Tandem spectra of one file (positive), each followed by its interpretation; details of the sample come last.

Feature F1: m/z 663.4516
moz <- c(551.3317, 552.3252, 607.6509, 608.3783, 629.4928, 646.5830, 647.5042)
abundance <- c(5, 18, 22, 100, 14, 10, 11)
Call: Composition C42H64O4P+; not identified further. This scan alone may not settle the call. Some main peaks are unassigned, so the spectrum may be mixed. Observed at 25.8 min.

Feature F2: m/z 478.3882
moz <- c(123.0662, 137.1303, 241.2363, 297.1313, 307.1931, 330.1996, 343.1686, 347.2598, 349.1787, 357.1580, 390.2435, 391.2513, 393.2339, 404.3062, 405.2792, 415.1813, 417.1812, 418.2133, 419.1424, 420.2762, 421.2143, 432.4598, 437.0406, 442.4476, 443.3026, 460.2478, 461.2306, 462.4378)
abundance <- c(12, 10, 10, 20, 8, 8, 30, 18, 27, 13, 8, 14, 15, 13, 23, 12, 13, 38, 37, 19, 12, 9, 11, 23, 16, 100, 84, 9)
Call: Ion formula probably C29H52NO4+. Some main peaks are unassigned, so the spectrum may be mixed. Observed at 25.7 min.

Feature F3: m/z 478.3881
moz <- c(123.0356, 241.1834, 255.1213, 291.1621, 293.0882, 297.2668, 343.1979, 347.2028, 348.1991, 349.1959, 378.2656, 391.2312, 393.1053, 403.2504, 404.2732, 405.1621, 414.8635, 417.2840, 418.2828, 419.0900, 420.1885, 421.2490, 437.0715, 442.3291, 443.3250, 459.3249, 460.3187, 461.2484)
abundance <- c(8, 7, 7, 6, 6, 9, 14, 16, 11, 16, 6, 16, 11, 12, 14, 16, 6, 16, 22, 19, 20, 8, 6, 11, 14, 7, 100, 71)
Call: Ion formula probably C29H52NO4+. Some main peaks are unassigned, so the spectrum may be mixed. Observed at 26.5 min.

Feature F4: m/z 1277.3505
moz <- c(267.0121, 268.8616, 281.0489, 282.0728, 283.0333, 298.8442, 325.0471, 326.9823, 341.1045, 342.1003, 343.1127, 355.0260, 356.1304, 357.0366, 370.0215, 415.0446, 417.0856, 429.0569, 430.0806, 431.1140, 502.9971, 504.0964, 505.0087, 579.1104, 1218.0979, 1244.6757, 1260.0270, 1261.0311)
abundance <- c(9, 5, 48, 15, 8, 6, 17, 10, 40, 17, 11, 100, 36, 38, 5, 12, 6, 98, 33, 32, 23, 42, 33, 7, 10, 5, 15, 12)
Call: Reads as siloxane background ion. This scan alone may not settle the call. (p = 0.93). Observed at 26.1 min.

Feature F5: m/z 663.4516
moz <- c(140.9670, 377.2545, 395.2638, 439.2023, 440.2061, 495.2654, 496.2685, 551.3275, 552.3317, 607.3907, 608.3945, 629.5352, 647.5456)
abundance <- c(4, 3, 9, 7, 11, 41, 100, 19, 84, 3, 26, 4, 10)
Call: [M+H]+ of C42H63O4P; best candidate, uncertain: Tris(2,4-di-tert-butylphenyl)phosphate, CC(C)(C)c1ccc(OP(=O)(Oc2ccc(C(C)(C)C)cc2C(C)(C)C)Oc2ccc(C(C)(C)C)cc2C(C)(C)C)c(C(C)(C)C)c1. Observed at 25.7 min.

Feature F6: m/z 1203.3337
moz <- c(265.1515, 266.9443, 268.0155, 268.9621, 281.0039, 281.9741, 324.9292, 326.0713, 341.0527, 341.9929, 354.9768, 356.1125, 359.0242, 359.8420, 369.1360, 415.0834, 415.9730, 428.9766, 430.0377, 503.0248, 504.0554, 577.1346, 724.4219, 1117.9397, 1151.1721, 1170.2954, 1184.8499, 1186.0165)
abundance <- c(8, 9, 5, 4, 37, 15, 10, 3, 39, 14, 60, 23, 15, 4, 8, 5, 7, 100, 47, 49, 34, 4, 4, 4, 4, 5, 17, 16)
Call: Reads as siloxane background ion. This scan alone may not settle the call. (p = 0.93). Observed at 25.8 min.

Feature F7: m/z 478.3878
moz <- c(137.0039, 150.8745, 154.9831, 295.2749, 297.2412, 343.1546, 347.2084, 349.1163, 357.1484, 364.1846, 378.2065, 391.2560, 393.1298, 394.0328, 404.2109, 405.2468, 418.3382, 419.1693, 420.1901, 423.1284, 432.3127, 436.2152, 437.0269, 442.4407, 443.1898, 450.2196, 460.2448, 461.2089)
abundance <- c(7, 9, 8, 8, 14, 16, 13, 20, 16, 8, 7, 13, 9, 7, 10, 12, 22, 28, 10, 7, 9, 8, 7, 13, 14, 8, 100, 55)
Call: Ion formula probably C29H52NO4+. Some main peaks are unassigned, so the spectrum may be mixed. Observed at 25.5 min.

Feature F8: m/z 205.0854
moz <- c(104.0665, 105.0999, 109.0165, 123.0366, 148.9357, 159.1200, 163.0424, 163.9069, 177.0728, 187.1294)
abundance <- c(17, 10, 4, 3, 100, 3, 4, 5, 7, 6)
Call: Ion formula probably C12H13O3+. This scan alone may not settle the call. Some main peaks are unassigned, so the spectrum may be mixed. Observed at 26.4 min.

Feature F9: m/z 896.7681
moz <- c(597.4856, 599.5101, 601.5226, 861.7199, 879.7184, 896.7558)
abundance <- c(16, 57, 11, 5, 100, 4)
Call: Composition C57H102NO6+; not identified further. Some main peaks are unassigned, so the spectrum may be mixed. Observed at 26.8 min.

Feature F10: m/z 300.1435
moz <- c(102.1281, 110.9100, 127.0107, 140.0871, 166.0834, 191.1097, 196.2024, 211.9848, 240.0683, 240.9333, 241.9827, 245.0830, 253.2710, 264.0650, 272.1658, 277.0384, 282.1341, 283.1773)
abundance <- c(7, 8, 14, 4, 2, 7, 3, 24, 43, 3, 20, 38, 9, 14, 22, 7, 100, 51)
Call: Ion formula probably C14H22NO6+. Observed at 26.5 min.

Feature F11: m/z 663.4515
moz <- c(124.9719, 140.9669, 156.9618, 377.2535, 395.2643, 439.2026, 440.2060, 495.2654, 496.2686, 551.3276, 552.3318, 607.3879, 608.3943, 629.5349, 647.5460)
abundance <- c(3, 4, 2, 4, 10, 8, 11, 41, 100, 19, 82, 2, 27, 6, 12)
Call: [M+H]+ of C42H63O4P; best candidate, uncertain: Tris(2,4-di-tert-butylphenyl)phosphate, CC(C)(C)c1ccc(OP(=O)(Oc2ccc(C(C)(C)C)cc2C(C)(C)C)Oc2ccc(C(C)(C)C)cc2C(C)(C)C)c(C(C)(C)C)c1. Observed at 25.4 min.

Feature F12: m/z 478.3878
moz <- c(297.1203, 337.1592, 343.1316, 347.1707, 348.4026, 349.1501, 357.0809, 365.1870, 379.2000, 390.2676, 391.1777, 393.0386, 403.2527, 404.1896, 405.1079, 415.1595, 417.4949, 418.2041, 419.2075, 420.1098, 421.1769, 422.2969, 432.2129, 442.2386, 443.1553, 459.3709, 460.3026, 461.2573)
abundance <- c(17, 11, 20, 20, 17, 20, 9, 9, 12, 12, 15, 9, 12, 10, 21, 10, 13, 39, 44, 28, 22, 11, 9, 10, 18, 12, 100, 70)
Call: Ion formula probably C29H52NO4+. Some main peaks are unassigned, so the spectrum may be mixed. Observed at 26.3 min.

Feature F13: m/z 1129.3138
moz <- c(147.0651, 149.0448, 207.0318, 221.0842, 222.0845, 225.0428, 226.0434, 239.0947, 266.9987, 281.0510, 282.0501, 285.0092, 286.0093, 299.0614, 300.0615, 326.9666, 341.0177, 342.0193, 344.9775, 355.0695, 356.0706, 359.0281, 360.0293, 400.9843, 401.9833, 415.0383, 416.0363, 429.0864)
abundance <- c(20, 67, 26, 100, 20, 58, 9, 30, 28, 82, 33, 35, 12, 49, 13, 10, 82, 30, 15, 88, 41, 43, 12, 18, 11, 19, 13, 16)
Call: Small ions: 149.0448 C5H9O5+, 147.0651 C6H11O4+. Observed at 25.4 min.

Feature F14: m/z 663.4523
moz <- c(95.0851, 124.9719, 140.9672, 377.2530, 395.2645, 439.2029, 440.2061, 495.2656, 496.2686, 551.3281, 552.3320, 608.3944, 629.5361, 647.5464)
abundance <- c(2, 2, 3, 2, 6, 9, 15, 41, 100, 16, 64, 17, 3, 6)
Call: [M+H]+ of C42H63O4P; best candidate, uncertain: Tris(2,4-di-tert-butylphenyl)phosphate, CC(C)(C)c1ccc(OP(=O)(Oc2ccc(C(C)(C)C)cc2C(C)(C)C)Oc2ccc(C(C)(C)C)cc2C(C)(C)C)c(C(C)(C)C)c1. Observed at 26.3 min.

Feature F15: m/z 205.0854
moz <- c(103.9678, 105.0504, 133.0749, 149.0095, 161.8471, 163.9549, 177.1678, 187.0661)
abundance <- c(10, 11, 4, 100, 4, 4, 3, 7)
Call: Ion formula probably C12H13O3+. This scan alone may not settle the call. Some main peaks are unassigned, so the spectrum may be mixed. Observed at 26.0 min.

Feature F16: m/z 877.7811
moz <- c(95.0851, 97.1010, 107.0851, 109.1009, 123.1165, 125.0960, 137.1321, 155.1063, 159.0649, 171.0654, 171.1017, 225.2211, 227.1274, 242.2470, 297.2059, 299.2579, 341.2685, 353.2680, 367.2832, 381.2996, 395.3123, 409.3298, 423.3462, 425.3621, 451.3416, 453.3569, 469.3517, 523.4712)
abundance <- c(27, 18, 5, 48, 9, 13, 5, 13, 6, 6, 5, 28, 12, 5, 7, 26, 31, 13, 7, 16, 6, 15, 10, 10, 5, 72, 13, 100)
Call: Small ions: 171.1017 C9H15O3+, 171.0654 C8H11O4+, 159.0649 C7H11O4+, 155.1063 C9H15O2+, 137.1321 C10H17+, 125.0960 C8H13O+, 123.1165 C9H15+, 109.1009 C8H13+, 107.0851 C8H11+, 97.1010 C7H13+, 95.0851 C7H11+. Observed at 26.3 min.

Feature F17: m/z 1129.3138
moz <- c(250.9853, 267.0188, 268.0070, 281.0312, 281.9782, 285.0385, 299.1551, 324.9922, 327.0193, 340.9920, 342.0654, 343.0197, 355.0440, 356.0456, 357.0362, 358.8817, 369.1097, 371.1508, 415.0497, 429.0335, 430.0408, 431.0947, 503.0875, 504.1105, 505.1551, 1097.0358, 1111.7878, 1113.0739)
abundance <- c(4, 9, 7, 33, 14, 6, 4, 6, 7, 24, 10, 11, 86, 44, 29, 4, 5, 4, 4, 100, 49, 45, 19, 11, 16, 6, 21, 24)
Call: Reads as siloxane background ion. This scan alone may not settle the call. (p = 0.93). Observed at 25.4 min.

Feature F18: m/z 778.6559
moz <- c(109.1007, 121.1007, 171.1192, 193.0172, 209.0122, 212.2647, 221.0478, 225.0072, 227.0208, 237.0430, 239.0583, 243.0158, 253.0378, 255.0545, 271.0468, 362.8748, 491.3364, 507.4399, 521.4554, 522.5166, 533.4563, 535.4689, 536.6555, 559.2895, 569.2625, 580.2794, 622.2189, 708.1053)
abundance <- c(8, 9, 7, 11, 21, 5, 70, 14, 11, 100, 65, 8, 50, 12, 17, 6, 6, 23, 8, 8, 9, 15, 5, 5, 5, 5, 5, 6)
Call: Small ions: 121.1007 C9H13+, 109.1007 C8H13+. Observed at 26.5 min.

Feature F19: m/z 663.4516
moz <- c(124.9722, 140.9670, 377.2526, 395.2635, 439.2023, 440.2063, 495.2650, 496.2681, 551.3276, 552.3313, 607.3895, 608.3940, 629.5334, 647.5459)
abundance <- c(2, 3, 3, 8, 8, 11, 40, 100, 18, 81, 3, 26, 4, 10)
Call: [M+H]+ of C42H63O4P; best candidate, uncertain: Tris(2,4-di-tert-butylphenyl)phosphate, CC(C)(C)c1ccc(OP(=O)(Oc2ccc(C(C)(C)C)cc2C(C)(C)C)Oc2ccc(C(C)(C)C)cc2C(C)(C)C)c(C(C)(C)C)c1. Observed at 26.0 min.

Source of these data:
Sample origin: Homo sapiens
Mass spectrometer: LTQ Velos ETD
Clinical group: undiagnosed disease patient or family member
Material: cerebrospinal fluid
Method: lipidomics LC-MS/MS positive mode
Dataset: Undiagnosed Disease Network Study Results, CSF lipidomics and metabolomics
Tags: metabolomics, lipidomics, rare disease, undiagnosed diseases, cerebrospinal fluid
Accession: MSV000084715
